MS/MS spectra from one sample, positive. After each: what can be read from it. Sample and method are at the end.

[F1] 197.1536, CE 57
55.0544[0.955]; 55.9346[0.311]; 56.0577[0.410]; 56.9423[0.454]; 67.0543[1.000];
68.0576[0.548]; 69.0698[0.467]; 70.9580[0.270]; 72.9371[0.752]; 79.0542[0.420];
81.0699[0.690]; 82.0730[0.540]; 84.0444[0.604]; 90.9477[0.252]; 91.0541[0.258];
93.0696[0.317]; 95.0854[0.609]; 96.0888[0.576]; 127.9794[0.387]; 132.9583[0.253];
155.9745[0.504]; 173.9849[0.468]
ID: By mass alone: 95.0854 C7H11+, 93.0696 C7H9+, 81.0699 C6H9+, 79.0542 C6H7+, 69.0698 C5H9+, 67.0543 C5H7+, 55.0544 C4H7+. The spectrum may be mixed. Observed at 63 s.

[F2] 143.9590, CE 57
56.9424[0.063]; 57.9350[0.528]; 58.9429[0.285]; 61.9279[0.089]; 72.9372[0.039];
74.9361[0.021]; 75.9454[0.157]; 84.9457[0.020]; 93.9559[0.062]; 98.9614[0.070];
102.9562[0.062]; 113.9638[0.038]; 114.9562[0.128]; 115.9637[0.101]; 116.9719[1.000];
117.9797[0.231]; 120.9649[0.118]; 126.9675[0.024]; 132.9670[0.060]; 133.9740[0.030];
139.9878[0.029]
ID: Reads as inorganic or metal-containing ion. Estimated probability 0.80. Observed at 64 s.

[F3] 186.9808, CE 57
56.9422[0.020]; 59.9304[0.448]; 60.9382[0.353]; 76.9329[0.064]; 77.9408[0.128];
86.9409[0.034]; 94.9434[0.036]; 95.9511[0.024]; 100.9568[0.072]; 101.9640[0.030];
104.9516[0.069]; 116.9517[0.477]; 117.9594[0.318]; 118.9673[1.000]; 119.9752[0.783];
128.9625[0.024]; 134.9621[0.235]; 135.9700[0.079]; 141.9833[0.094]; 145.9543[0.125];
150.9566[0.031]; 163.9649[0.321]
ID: Reads as inorganic or metal-containing ion. Estimated probability 0.80. Observed at 64 s.

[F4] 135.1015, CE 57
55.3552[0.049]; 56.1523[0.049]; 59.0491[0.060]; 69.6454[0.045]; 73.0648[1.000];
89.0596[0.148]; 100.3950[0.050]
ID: [M+H]+ of C6H14O3, probably 2-(2-Ethoxyethoxy)ethanol, CCOCCOCCO. Likely class: Organooxygen compounds. Estimated probability 0.80. Observed at 68 s.
Chance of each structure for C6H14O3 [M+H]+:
2-(2-Ethoxyethoxy)ethanol, CCOCCOCCO, p=80%
other, p=20%
Annotated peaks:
89.0596 C4H9O2+ (loss of C2H6O)
73.0648 C4H9O+ (piece *CCOCC)
59.0491 C3H7O+ (loss of C3H8O2)

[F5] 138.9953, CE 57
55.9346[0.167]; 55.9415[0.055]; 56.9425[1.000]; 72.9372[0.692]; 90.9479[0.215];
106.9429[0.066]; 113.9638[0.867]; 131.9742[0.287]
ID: Reads as inorganic or metal-containing ion. Estimated probability 0.80. Observed at 68 s.

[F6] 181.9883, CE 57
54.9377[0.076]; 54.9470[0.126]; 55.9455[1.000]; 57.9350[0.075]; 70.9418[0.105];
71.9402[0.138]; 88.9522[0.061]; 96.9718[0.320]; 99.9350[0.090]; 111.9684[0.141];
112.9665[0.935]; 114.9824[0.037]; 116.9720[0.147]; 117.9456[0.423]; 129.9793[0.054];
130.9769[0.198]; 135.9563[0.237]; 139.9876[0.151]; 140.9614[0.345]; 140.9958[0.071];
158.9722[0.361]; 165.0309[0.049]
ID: Reads as inorganic or metal-containing ion. Estimated probability 0.80. Observed at 65 s.

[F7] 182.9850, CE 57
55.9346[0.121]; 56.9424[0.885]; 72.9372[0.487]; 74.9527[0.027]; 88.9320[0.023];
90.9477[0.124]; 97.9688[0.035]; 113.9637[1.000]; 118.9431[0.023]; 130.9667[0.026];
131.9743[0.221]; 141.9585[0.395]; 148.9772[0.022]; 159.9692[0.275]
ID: Reads as inorganic or metal-containing ion. Estimated probability 0.80. Observed at 66 s.

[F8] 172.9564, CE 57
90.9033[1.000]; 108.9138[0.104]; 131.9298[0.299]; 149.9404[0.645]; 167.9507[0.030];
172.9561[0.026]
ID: Reads as inorganic or metal-containing ion. Estimated probability 0.80. Observed at 68 s.

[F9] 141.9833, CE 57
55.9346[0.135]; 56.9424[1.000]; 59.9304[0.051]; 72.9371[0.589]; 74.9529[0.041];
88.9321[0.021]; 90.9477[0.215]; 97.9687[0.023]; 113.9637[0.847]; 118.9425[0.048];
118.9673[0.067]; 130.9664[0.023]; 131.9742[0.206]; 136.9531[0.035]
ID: Reads as inorganic or metal-containing ion. Estimated probability 0.80. The spectrum may be mixed. Observed at 64 s.

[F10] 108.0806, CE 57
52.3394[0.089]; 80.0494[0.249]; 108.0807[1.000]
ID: Composition C7H10N+; not identified further. This scan alone may not settle the call. Estimated probability 0.97. The spectrum may be mixed. Observed at 65 s.
Chance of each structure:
1-ethylpyridin-1-ium, CC[n+]1ccccc1 as [M]+, p=17%
3-ethylpyridine, CCc1cccnc1 as [M+H]+, p=10%
other, p=73%
Annotated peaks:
108.0807 C7H10N+ (precursor)
80.0494 C5H6N+ (loss of C2H4)

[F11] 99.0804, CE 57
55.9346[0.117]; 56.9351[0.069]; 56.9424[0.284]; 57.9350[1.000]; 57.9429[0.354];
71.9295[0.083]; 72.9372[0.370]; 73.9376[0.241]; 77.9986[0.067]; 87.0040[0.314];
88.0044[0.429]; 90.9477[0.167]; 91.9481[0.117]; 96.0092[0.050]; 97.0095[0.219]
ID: Reads as inorganic or metal-containing ion. Estimated probability 0.80. The spectrum may be mixed. Observed at 66 s.

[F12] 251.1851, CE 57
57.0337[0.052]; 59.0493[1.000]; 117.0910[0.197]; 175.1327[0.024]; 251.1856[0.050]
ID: [M+H]+ of C12H26O5; best candidate, uncertain: Tetrapropylene glycol, CC(O)COC(C)COC(C)COC(C)CO. Estimated probability 0.54. Observed at 67 s.
Chance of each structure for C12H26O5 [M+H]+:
Tetrapropylene glycol, CC(O)COC(C)COC(C)COC(C)CO, p=54%
CC(O)COCC(C)OC(C)COCC(C)O, p=7%
1-[2-[2-(2-hydroxypropoxy)propoxy]propoxy]propan-2-ol, CC(O)COCC(C)OCC(C)OCC(C)O, p=6%
3-[3-[3-(3-hydroxypropoxy)propoxy]propoxy]propan-1-ol, OCCCOCCCOCCCOCCCO, p=4%
other, p=29%
Annotated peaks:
251.1856 C12H27O5+ (precursor)
117.0910 C6H13O2+
59.0493 C3H7O+
57.0337 C3H5O+

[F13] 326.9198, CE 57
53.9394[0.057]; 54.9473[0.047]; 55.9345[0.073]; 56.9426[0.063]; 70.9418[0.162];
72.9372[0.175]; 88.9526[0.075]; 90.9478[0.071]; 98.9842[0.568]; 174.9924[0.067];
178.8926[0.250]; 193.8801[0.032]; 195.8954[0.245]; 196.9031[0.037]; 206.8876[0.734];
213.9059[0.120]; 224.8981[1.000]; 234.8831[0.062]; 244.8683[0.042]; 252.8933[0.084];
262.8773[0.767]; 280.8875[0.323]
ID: Reads as inorganic or metal-containing ion. Estimated probability 0.80. Observed at 64 s.

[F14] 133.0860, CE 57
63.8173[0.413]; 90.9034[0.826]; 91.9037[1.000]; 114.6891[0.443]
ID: Composition C6H13O3+; not identified further. This scan alone may not settle the call. Much of the strong signal is not assigned to this ion. Observed at 67 s.

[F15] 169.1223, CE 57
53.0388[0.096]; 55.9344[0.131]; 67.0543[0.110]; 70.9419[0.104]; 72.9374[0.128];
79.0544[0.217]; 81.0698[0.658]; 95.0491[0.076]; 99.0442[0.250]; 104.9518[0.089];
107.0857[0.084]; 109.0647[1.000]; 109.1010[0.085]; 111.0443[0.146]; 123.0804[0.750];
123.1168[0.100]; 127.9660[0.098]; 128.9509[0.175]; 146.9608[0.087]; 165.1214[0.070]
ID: Likely formula C10H16O2 ([M+H]+, ion C10H17O2+). This scan alone may not settle the call. Estimated probability 0.77. The spectrum may be mixed. Observed at 67 s.
Annotated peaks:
123.1168 C9H15+ (loss of CH2O2)
123.0804 C8H11O+ (loss of C2H6O)
111.0443 C6H7O2+ (loss of C4H10)
109.1010 C8H13+ (loss of C2H4O2)
109.0647 C7H9O+ (loss of C3H8O)
107.0857 C8H11+ (loss of C2H6O2)
99.0442 C5H7O2+ (loss of C5H10)
95.0491 C6H7O+ (loss of C4H10O)
81.0698 C6H9+ (loss of C4H8O2)
79.0544 C6H7+ (loss of C4H10O2)
67.0543 C5H7+
53.0388 C4H5+

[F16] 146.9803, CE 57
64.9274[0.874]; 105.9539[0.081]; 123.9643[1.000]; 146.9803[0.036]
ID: Reads as inorganic or metal-containing ion. Estimated probability 0.80. Observed at 66 s.

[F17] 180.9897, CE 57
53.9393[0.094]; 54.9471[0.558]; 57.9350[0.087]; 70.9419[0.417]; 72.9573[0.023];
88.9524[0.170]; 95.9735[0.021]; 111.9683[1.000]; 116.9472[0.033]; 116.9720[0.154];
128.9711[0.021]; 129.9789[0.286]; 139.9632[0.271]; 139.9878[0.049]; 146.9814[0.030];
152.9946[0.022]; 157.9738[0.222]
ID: Reads as inorganic or metal-containing ion. Estimated probability 0.80. Observed at 68 s.

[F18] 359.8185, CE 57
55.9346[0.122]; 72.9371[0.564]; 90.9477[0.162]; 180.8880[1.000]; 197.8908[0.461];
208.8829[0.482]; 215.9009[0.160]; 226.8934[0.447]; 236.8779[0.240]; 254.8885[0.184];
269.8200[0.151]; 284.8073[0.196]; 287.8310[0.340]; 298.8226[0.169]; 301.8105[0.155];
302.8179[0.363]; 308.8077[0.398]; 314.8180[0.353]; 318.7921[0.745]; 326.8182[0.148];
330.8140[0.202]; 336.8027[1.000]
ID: Reads as inorganic or metal-containing ion. Estimated probability 0.80. Observed at 64 s.

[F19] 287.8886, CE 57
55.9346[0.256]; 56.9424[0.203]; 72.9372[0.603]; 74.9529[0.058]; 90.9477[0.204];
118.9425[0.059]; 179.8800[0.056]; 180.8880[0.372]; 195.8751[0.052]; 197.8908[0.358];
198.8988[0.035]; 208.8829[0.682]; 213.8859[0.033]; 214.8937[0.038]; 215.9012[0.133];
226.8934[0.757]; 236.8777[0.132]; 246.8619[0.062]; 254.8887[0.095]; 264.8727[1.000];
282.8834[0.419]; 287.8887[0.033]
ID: Reads as inorganic or metal-containing ion. Estimated probability 0.80. Observed at 67 s.

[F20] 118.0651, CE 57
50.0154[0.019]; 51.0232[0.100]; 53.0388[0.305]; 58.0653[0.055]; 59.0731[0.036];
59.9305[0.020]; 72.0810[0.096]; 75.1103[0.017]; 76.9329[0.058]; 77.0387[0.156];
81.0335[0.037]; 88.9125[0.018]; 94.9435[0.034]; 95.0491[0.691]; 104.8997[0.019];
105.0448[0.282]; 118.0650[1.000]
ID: Composition C8H8N+; not identified further. Observed at 65 s.

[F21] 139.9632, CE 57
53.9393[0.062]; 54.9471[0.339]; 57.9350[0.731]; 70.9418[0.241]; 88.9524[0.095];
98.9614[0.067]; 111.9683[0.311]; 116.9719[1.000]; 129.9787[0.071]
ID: Reads as inorganic or metal-containing ion. Estimated probability 0.80. The spectrum may be mixed. Observed at 65 s.

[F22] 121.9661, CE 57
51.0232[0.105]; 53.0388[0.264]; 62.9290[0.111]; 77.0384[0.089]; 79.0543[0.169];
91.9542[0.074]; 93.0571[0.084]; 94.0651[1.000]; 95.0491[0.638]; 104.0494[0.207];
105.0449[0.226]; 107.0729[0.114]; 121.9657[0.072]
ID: No annotation. Observed at 64 s.

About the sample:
Species: Homo sapiens; Rickettsia parkeri
Acquired on: Thermo Q Exactive HF hybrid Orbitrap
Study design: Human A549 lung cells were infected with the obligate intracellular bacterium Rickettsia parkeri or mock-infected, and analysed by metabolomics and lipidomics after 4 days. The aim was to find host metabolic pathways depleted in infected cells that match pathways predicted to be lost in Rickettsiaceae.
Time: 4 days
Strain: A549
Material: A549 cells
Treatment: Rickettsia parkeri infection
This injection: genotype: Rickettsia parkeri & human
Project: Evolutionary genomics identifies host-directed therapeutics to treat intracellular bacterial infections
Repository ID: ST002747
